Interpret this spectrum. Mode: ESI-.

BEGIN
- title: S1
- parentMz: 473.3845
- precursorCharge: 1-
• 100.081   39
• 219.088   124 (C9H15O6-)
• 355.088   40
• 387.279   43
• 388.275   45
• 457.353   89 (C26H49O6- loss of CH4)
• 458.360   72
• 473.385   999 (precursor)
END
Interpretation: Composition C27H53O6-; not identified further. A better scan would help confirm this. Retention time: 10.8 min.

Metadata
MS platform: Bruker timsTOF
This injection: run type: blank
Study: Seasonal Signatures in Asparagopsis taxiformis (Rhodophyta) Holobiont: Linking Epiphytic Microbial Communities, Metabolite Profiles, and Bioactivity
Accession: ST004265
